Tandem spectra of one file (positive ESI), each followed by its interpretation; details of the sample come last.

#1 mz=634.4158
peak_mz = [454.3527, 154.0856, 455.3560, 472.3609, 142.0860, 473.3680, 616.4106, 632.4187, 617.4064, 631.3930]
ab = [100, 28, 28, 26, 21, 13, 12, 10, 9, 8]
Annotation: Precursor loses C6H10O5 to 472.3609, C6H12O6 to 454.3527. By mass alone: 154.0856 C8H12NO2+, 142.0860 C7H12NO2+. Elutes at 5.8 min.

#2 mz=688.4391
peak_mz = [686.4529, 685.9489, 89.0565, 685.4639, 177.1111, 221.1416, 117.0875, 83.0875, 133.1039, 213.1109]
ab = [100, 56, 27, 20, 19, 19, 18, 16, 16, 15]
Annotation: No annotation. Elutes at 6.0 min.

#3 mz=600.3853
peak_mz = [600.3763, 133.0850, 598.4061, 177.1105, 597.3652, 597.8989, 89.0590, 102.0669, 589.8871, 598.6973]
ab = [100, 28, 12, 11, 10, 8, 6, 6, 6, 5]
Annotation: By mass alone: 89.0590 C4H9O2+. Commonly read as 89.0590 (polyethylene glycol unit), though other structures fit. Elutes at 6.0 min.

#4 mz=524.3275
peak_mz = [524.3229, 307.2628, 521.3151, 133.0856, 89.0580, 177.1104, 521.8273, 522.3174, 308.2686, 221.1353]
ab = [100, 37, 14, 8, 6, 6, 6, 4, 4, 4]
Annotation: By mass alone: 133.0856 C6H13O3+. Commonly read as 133.0856 (polyethylene glycol unit), though other structures fit. Elutes at 5.9 min.

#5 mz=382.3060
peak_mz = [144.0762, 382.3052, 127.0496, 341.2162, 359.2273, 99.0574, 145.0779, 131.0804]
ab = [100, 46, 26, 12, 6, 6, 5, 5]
ann = ["C5H10N3O2+", "C21H40N3O3+ (precursor)", "C5H7N2O2+", "", "", "", "", "C5H11N2O2+"]
Annotation: Ion formula probably C21H40N3O3+. A better scan would help confirm this. Estimated probability 0.79. Elutes at 6.0 min.

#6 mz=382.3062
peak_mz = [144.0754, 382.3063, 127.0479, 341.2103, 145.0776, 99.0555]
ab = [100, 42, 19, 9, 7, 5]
ann = ["C5H10N3O2+", "C21H40N3O3+ (precursor)", "", "", "", "C4H7N2O+"]
Annotation: Ion formula probably C21H40N3O3+. A better scan would help confirm this. Estimated probability 0.79. Elutes at 6.0 min.

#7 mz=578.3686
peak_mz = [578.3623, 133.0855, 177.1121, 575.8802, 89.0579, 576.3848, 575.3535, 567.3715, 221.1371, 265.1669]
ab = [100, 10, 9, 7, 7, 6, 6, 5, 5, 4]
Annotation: By mass alone: 133.0855 C6H13O3+. Commonly read as 133.0855 (polyethylene glycol unit), though other structures fit. Elutes at 6.0 min.

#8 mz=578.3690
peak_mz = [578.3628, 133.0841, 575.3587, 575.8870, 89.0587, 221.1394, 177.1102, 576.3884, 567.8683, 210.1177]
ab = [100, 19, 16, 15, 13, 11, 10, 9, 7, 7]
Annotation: By mass alone: 89.0587 C4H9O2+. Commonly read as 89.0587 (polyethylene glycol unit), though other structures fit. Elutes at 6.0 min.
